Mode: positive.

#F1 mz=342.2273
69.0703 (I=12) C5H9+
81.0699 (I=17) C6H9+
83.0856 (I=14) C6H11+
85.0648 (I=18) C5H9O+
93.0700 (I=17) C7H9+
95.0856 (I=20) C7H11+
97.0649 (I=16) C6H9O+
99.0441 (I=12) C5H7O2+
105.0336 (I=29) C7H5O+
107.0856 (I=21) C8H11+
109.0648 (I=13) C7H9O+
109.1012 (I=20) C8H13+
119.0856 (I=14) C9H11+
125.0963 (I=16) C8H13O+
133.1013 (I=16) C10H13+
149.0598 (I=100) C9H9O2+
149.0964 (I=16) C10H13O+
155.1073 (I=12) C9H15O2+
159.0651 (I=21) C7H11O4+
163.0750 (I=25) C10H11O2+
181.0487 (I=13) C9H9O4+
210.1118 (I=17) C11H16NO3+
261.1848 (I=14) C17H25O2+ loss of CH7NO3
289.1796 (I=17) C18H25O3+ loss of 2 H2O + NH3
307.1904 (I=16) C18H27O4+ loss of H2O + NH3
314.2321 (I=25) C17H32NO4+ loss of CO
324.2167 (I=23) C18H30NO4+ loss of H2O
342.2281 (I=64) C18H32NO5+ (precursor)
Annotation: Composition C18H32NO5+; not identified further. A better scan would help confirm this. Confidence 0.97. Elutes at 4.4 min.

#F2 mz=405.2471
55.0547 (I=26) C4H7+
57.0339 (I=4)
67.0545 (I=13) C5H7+
69.0338 (I=5) C4H5O+
69.0703 (I=6) C5H9+
79.0544 (I=15) C6H7+
81.0700 (I=14) C6H9+
83.0493 (I=3)
83.0856 (I=23) C6H11+
93.0698 (I=4) C7H9+
95.0856 (I=4)
97.1012 (I=81) C7H13+
107.0855 (I=26) C8H11+
109.1012 (I=3)
125.0961 (I=100) C8H13O+
126.0995 (I=4)
135.0804 (I=8) C9H11O+
143.1067 (I=13) C8H15O2+
153.0911 (I=11) C9H13O2+
171.1016 (I=14) C9H15O3+
189.1122 (I=69) C9H17O4+
199.1324 (I=7) C11H19O3+
217.1436 (I=36) C11H21O4+
227.1279 (I=35) C12H19O4+
245.1381 (I=37) C12H21O5+
369.2276 (I=18) C20H33O6+ loss of 2 H2O
387.2379 (I=55) C20H35O7+ loss of H2O
388.2421 (I=6)
Annotation: Tentative composition C20H37O8+. Elutes at 4.4 min.

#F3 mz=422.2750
55.0547 (I=15) C4H7+
67.0546 (I=8) C5H7+
69.0338 (I=4) C4H5O+
69.0702 (I=5) C5H9+
79.0544 (I=11) C6H7+
81.0700 (I=9) C6H9+
83.0857 (I=18) C6H11+
93.0698 (I=4) C7H9+
95.0856 (I=4)
97.1012 (I=64) C7H13+
107.0855 (I=20) C8H11+
109.1012 (I=4)
125.0961 (I=86) C8H13O+
135.0804 (I=6) C9H11O+
143.1067 (I=14) C8H15O2+
153.0910 (I=8) C9H13O2+
171.1017 (I=12) C9H15O3+
189.1122 (I=64) C9H17O4+
190.1154 (I=3)
199.1325 (I=6) C11H19O3+
217.1436 (I=39) C11H21O4+
227.1279 (I=38) C12H19O4+
245.1382 (I=43) C12H21O5+
246.1424 (I=3)
369.2273 (I=23) C20H33O6+ loss of 2 H2O + NH3
387.2380 (I=100) C20H35O7+ loss of H2O + NH3
388.2407 (I=9)
Annotation: Tentative composition C20H40NO8+. Elutes at 4.4 min.

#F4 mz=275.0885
69.0703 (I=10) C5H9+
81.0699 (I=11) C6H9+
83.0857 (I=6) C6H11+
91.0541 (I=3) C7H7+
93.0698 (I=7) C7H9+
95.0856 (I=16) C7H11+
99.0440 (I=8) C5H7O2+
105.0697 (I=7) C8H9+
107.0855 (I=7) C8H11+
109.1014 (I=9) C8H13+
119.0856 (I=7) C9H11+
121.1012 (I=6) C9H13+
122.0965 (I=6)
124.1119 (I=6)
125.0967 (I=3) C8H13O+
131.0856 (I=7) C10H11+
133.0648 (I=13) C9H9O+
133.1013 (I=6) C10H13+
145.1010 (I=6) C11H13+
147.1168 (I=6) C11H15+
150.0915 (I=14)
151.0754 (I=12) C9H11O2+
152.1068 (I=13)
161.1324 (I=3)
162.0666 (I=9) C10H10O2+•
179.0705 (I=9) C10H11O3+ loss of C3H5NaO2
257.1166 (I=7)
275.0888 (I=100) C13H16NaO5+ (precursor)
Annotation: Tentative composition C13H16NaO5+. Confidence 0.59. Elutes at 4.5 min.

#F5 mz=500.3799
57.0340 (I=8) C3H5O+
59.0496 (I=100) C3H7O+
115.0754 (I=4)
117.0910 (I=38) C6H13O2+
175.1330 (I=14) C9H19O3+
233.1751 (I=5) C12H25O4+
Annotation: Likely PPG (8), CC(O)COC(C)COC(C)COC(C)COC(C)COC(C)COC(C)COC(C)CO (C24H50O9, [M+NH4]+). Confidence 0.72. Elutes at 4.5 min.
Candidates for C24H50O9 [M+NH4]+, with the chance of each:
  PPG (8), CC(O)COC(C)COC(C)COC(C)COC(C)COC(C)COC(C)COC(C)CO 72%
  CC(O)COC(C)COC(C)COC(C)COCC(C)OCC(C)OCC(C)OCC(C)O 6%
  other 22%

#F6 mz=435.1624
55.0547 (I=3) C4H7+
67.0545 (I=3) C5H7+
79.0544 (I=2) C6H7+
81.0701 (I=6) C6H9+
83.0856 (I=5) C6H11+
93.0697 (I=4) C7H9+
95.0856 (I=6) C7H11+
99.0440 (I=4) C5H7O2+
99.0803 (I=3) C6H11O+
105.0698 (I=3) C8H9+
107.0855 (I=5) C8H11+
109.0647 (I=3) C7H9O+
109.1011 (I=4) C8H13+
111.0804 (I=3) C7H11O+
119.0853 (I=3) C9H11+
121.1010 (I=4) C9H13+
123.0802 (I=1) C8H11O+
125.0959 (I=5) C8H13O+
126.0912 (I=3)
133.1012 (I=4) C10H13+
145.1013 (I=3) C11H13+
147.1164 (I=3) C11H15+
163.1125 (I=2) C11H15O+
171.1166 (I=1) C13H15+
180.1015 (I=3)
201.1122 (I=2) C10H17O4+
417.2628 (I=3)
435.1624 (I=100) C20H28NaO9+ (precursor)
Annotation: Tentative composition C20H28NaO9+. Confidence 0.70. Elutes at 4.5 min.

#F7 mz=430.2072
81.0701 (I=8) C6H9+
83.0856 (I=5) C6H11+
89.0598 (I=25) C4H9O2+
93.0698 (I=8) C7H9+
95.0856 (I=6) C7H11+
97.1013 (I=5) C7H13+
100.0756 (I=11)
105.0337 (I=9) C7H5O+
105.0698 (I=5) C8H9+
107.0856 (I=7) C8H11+
109.1009 (I=7) C8H13+
113.0595 (I=7) C6H9O2+
115.0389 (I=15) C5H7O3+
119.0856 (I=10) C9H11+
123.0806 (I=6) C8H11O+
125.0962 (I=7) C8H13O+
133.1011 (I=5) C10H13+
149.0598 (I=100) C9H9O2+
159.1170 (I=5) C12H15+
180.1024 (I=5) C10H14NO2+
193.0861 (I=16) C11H13O3+
203.0914 (I=8) C9H15O5+
247.1164 (I=5) C11H19O6+
267.1742 (I=13) C19H23O+
313.1803 (I=11)
384.2542 (I=13)
412.2484 (I=40)
412.3192 (I=5)
Annotation: Likely formula C20H28O9 ([M+NH4]+, ion C20H32NO9+). A better scan would help confirm this. Confidence 0.87. Elutes at 4.5 min.

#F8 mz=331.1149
55.0547 (I=2) C4H7+
67.0546 (I=5) C5H7+
69.0702 (I=4) C5H9+
81.0701 (I=10) C6H9+
83.0856 (I=4) C6H11+
91.0541 (I=4) C7H7+
93.0700 (I=10) C7H9+
95.0491 (I=2) C6H7O+
95.0855 (I=10) C7H11+
97.0646 (I=4) C6H9O+
107.0854 (I=6) C8H11+
109.1012 (I=7) C8H13+
111.0804 (I=4) C7H11O+
119.0854 (I=5) C9H11+
121.0647 (I=12) C8H9O+
121.1012 (I=7) C9H13+
123.0802 (I=2) C8H11O+
125.0961 (I=6) C8H13O+
127.0750 (I=4) C7H11O2+
133.1009 (I=5) C10H13+
137.0961 (I=2) C9H13O+
145.1013 (I=4) C11H13+
147.0804 (I=9) C10H11O+
149.0598 (I=19) C9H9O2+
276.2041 (I=5)
277.1793 (I=8)
277.2137 (I=4)
331.1151 (I=100) C16H20NaO6+ (precursor)
Annotation: Tentative composition C16H20NaO6+. Confidence 0.59. Elutes at 4.5 min.

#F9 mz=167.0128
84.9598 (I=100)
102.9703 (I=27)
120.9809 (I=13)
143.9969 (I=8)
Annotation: Reads as inorganic or metal-containing ion. Confidence 0.80. Elutes at 4.5 min.

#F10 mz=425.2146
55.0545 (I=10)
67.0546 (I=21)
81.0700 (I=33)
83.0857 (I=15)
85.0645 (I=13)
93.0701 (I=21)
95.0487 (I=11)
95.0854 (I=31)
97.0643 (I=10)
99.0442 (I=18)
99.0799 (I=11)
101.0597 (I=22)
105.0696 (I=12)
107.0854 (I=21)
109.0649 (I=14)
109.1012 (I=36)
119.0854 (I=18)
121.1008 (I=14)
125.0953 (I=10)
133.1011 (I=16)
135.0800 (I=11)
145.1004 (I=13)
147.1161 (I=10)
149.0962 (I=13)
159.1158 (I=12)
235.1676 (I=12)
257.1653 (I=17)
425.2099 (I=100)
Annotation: Fragments with one fitting formula: 147.1161 C11H15+, 145.1004 C11H13+, 133.1011 C10H13+, 121.1008 C9H13+, 119.0854 C9H11+, 109.1012 C8H13+, 107.0854 C8H11+, 105.0696 C8H9+, 99.0442 C5H7O2+, 95.0854 C7H11+, 93.0701 C7H9+, 83.0857 C6H11+, 81.0700 C6H9+, 67.0546 C5H7+, 55.0545 C4H7+. No formula scored well. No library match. Elutes at 4.5 min.

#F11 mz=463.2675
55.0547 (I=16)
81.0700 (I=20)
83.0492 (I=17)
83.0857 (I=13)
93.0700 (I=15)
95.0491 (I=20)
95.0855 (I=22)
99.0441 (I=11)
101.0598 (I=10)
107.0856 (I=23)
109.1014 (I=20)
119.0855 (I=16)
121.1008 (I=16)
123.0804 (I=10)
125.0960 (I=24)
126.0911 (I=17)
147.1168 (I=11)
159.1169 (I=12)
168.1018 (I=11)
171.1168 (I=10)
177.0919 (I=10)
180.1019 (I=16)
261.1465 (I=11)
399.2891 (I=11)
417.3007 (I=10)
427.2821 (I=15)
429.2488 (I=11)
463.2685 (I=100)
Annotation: Fragments with one fitting formula: 171.1168 C13H15+, 159.1169 C12H15+, 147.1168 C11H15+, 121.1008 C9H13+, 119.0855 C9H11+, 109.1014 C8H13+, 107.0856 C8H11+, 95.0855 C7H11+, 93.0700 C7H9+, 83.0857 C6H11+, 83.0492 C5H7O+, 81.0700 C6H9+, 55.0547 C4H7+. No formula scored well. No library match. Elutes at 4.5 min.

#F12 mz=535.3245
81.0700 (I=6) C6H9+
83.0857 (I=14) C6H11+
93.0701 (I=7) C7H9+
95.0494 (I=4) C6H7O+
95.0858 (I=6) C7H11+
107.0856 (I=7) C8H11+
109.0650 (I=6) C7H9O+
111.0434 (I=5) C6H7O2+
111.0804 (I=5) C7H11O+
119.0859 (I=5) C9H11+
121.1012 (I=6) C9H13+
125.0967 (I=6) C8H13O+
126.0912 (I=7)
131.0853 (I=4) C10H11+
133.1014 (I=5) C10H13+
135.0803 (I=4) C9H11O+
145.1014 (I=6) C11H13+
149.0964 (I=5) C10H13O+
157.1018 (I=5) C12H13+
159.1168 (I=4) C12H15+
180.1018 (I=24)
297.1657 (I=6)
309.1674 (I=12)
344.2215 (I=6)
362.2328 (I=34)
363.2364 (I=19) C18H35O7+
447.3475 (I=5) C28H47O4+ loss of C2O4
535.3275 (I=100) C30H47O8+ (precursor)
Annotation: Tentative composition C30H47O8+. A better scan would help confirm this. Confidence 0.66. Elutes at 4.5 min.

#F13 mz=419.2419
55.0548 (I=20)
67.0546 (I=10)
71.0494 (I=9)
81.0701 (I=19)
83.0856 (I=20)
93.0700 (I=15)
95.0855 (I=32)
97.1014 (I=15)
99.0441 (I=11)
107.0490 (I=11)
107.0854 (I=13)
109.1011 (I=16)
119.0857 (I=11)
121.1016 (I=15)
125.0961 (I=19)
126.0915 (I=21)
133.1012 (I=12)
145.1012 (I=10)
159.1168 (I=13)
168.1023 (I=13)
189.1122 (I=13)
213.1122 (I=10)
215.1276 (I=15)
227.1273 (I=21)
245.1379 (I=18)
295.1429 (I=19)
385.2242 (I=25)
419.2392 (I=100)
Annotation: Fragments with one fitting formula: 159.1168 C12H15+, 145.1012 C11H13+, 133.1012 C10H13+, 121.1016 C9H13+, 119.0857 C9H11+, 109.1011 C8H13+, 107.0854 C8H11+, 97.1014 C7H13+, 95.0855 C7H11+, 93.0700 C7H9+, 83.0856 C6H11+, 81.0701 C6H9+, 71.0494 C4H7O+, 67.0546 C5H7+, 55.0548 C4H7+. No formula scored well. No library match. Elutes at 4.6 min.

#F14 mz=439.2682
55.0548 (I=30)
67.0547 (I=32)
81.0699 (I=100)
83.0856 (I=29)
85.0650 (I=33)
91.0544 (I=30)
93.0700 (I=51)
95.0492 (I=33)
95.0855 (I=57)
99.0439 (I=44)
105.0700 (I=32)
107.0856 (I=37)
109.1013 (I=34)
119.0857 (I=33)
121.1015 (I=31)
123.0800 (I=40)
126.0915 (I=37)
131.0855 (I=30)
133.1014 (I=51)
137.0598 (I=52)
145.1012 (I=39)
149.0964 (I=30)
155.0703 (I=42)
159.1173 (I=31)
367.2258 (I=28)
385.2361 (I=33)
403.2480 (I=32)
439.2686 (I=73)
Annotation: Neutral losses: 2 H2O to 403.2480, 3 H2O to 385.2361. Fragments with one fitting formula: 159.1173 C12H15+, 149.0964 C10H13O+, 145.1012 C11H13+, 133.1014 C10H13+, 131.0855 C10H11+, 126.0915 C7H12NO+, 121.1015 C9H13+, 119.0857 C9H11+, 109.1013 C8H13+, 107.0856 C8H11+, 105.0700 C8H9+, 95.0855 C7H11+, 93.0700 C7H9+, 91.0544 C7H7+, 85.0650 C5H9O+, 83.0856 C6H11+, 81.0699 C6H9+, 67.0547 C5H7+, 55.0548 C4H7+. Possible markers: 91.0544 (benzyl or tropylium). No formula scored well. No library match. Elutes at 4.6 min.

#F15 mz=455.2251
81.0701 (I=1)
83.0856 (I=1) C6H11+
97.1012 (I=3) C7H13+
107.0856 (I=1) C8H11+
125.0961 (I=7) C8H13O+
135.0805 (I=1)
171.1015 (I=1) C9H15O3+
189.1121 (I=7) C9H17O4+
211.0941 (I=25) C9H16NaO4+
212.0978 (I=1)
245.1382 (I=6) C12H21O5+
267.1200 (I=17) C12H20NaO5+
268.1227 (I=1)
455.2251 (I=100) C21H36NaO9+ (precursor)
Annotation: Tentative composition C21H36NaO9+. Elutes at 4.6 min.

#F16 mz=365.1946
67.0547 (I=4) C5H7+
69.0703 (I=9) C5H9+
79.0543 (I=4) C6H7+
81.0700 (I=14) C6H9+
93.0698 (I=9) C7H9+
95.0853 (I=11) C7H11+
105.0698 (I=4) C8H9+
107.0856 (I=9) C8H11+
109.0647 (I=5) C7H9O+
109.1011 (I=8) C8H13+
119.0858 (I=8) C9H11+
121.1012 (I=4) C9H13+
123.0803 (I=5) C8H11O+
125.0963 (I=4) C8H13O+
126.0912 (I=4)
133.1015 (I=4) C10H13+
135.0803 (I=4) C9H11O+
145.1012 (I=5) C11H13+
147.1165 (I=4) C11H15+
149.0964 (I=4) C10H13O+
151.0755 (I=5) C9H11O2+
177.0898 (I=12)
191.1070 (I=4) C12H15O2+
211.0945 (I=4) C9H16NaO4+
240.1220 (I=4)
329.2111 (I=4)
347.1828 (I=9) C18H28NaO5+ loss of H2O
365.1925 (I=100) C18H30NaO6+ (precursor)
Annotation: Tentative composition C18H30NaO6+. A better scan would help confirm this. Confidence 0.74. Elutes at 4.6 min.

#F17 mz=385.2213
55.0547 (I=15) C4H7+
67.0545 (I=24) C5H7+
69.0701 (I=12) C5H9+
71.0494 (I=15) C4H7O+
81.0700 (I=17) C6H9+
83.0857 (I=35) C6H11+
93.0698 (I=18) C7H9+
95.0855 (I=100) C7H11+
97.1013 (I=36) C7H13+
99.0441 (I=54) C5H7O2+
105.0699 (I=9) C8H9+
107.0856 (I=29) C8H11+
109.1012 (I=28) C8H13+
111.0804 (I=16) C7H11O+
119.0857 (I=10) C9H11+
121.1012 (I=11) C9H13+
123.0808 (I=12) C8H11O+
125.0961 (I=50) C8H13O+
133.1011 (I=15) C10H13+
147.1170 (I=11) C11H15+
149.0961 (I=9) C10H13O+
159.1016 (I=12) C8H15O3+
165.1275 (I=9) C11H17O+
189.1118 (I=25) C9H17O4+
227.1277 (I=23) C12H19O4+
331.1902 (I=11) C20H27O4+ loss of 3 H2O
349.2018 (I=10) C20H29O5+ loss of 2 H2O
385.2202 (I=32) C20H33O7+ (precursor)
Annotation: Tentative composition C20H33O7+. This ion alone may not settle the call. Confidence 0.58. Elutes at 4.6 min.

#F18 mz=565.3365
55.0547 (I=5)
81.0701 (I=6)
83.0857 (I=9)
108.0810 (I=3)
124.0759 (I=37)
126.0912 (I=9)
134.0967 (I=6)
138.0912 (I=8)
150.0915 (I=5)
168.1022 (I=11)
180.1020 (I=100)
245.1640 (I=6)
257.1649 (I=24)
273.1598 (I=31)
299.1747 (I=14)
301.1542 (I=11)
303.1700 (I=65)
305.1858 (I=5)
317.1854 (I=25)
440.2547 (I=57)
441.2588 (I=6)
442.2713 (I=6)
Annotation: Fragments with one fitting formula: 150.0915 C9H12NO+, 134.0967 C9H12N+, 124.0759 C7H10NO+, 83.0857 C6H11+, 81.0701 C6H9+, 55.0547 C4H7+. No formula scored well. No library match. Elutes at 4.6 min.

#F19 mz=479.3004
55.0547 (I=39) C4H7+
59.0496 (I=100) C3H7O+
67.0547 (I=23) C5H7+
69.0702 (I=34) C5H9+
71.0495 (I=22) C4H7O+
81.0701 (I=93) C6H9+
83.0492 (I=37) C5H7O+
83.0858 (I=48) C6H11+
85.0650 (I=23) C5H9O+
93.0700 (I=47) C7H9+
95.0856 (I=52) C7H11+
99.0439 (I=39) C5H7O2+
105.0701 (I=21) C8H9+
107.0492 (I=20) C7H7O+
107.0855 (I=52) C8H11+
109.0649 (I=39) C7H9O+
109.1013 (I=46) C8H13+
119.0854 (I=46) C9H11+
121.1010 (I=21) C9H13+
125.0961 (I=47) C8H13O+
131.0859 (I=37) C10H11+
133.1012 (I=45) C10H13+
145.1012 (I=46) C11H13+
147.1170 (I=39) C11H15+
149.0958 (I=46) C10H13O+
159.1174 (I=36) C12H15+
161.1328 (I=19) C12H17+
180.1017 (I=55)
Annotation: Tentative composition C27H43O7+. Confidence 0.76. Elutes at 4.6 min.

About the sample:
Species: Homo sapiens
Mass spectrometer: Q Exactive
This injection: dose: 20 mg feces; method: C18 RP-UHPLC Q Exactive positive; material: feces
Study: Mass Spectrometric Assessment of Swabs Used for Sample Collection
Tags: Swab, metabolomics, GNPS, feces
Accession: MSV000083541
